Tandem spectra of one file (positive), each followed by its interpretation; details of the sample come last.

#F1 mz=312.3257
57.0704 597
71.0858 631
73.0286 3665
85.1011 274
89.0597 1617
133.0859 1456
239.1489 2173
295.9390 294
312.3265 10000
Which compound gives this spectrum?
Fragments with one fitting formula: 89.0597 C4H9O2+, 85.1011 C6H13+, 73.0286 C3H5O2+, 71.0858 C5H11+, 57.0704 C4H9+. Commonly read as 89.0597 (polyethylene glycol unit), though other structures fit. Observed at 9.5 min.

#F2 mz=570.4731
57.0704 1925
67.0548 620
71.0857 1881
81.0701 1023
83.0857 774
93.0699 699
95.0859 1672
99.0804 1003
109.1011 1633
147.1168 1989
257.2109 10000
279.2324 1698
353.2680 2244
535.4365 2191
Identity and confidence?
Ion formula probably C33H64NO6+. Observed at 9.6 min.
Peaks:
57.0704: C4H9+
67.0548: C5H7+
71.0857: C5H11+
81.0701: C6H9+
83.0857: C6H11+
93.0699: C7H9+
95.0859: C7H11+
99.0804: C6H11O+
109.1011: C8H13+
147.1168: C11H15+
257.2109: C15H29O3+
279.2324: C18H31O2+
353.2680: C21H37O4+
535.4365: C33H59O5+ (H2O + NH3 lost)

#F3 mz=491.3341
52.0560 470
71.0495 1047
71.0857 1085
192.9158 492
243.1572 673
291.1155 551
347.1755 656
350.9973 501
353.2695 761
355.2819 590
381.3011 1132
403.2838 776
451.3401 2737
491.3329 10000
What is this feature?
Ion formula probably C27H48NaO6+. Estimated probability 0.71. Observed at 9.5 min.
Peaks:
71.0495: C4H7O+
71.0857: C5H11+
243.1572: C11H24NaO4+
353.2695: C21H37O4+
355.2819: C19H40NaO4+
381.3011: C23H41O4+
403.2838: C25H39O4+ (C2H9NaO2 lost)
491.3329: C27H48NaO6+ precursor

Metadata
Source given for the study: food fermentation metagenome
Mass spectrometer: Q Exactive
Preparation in this study: Cultures extracted with solvent; analysed by C18 reversed-phase UHPLC on a Thermo Q Exactive in positive mode.
Sample: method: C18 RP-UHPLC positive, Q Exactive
Project: cheese cultures - Jan 2018
Repository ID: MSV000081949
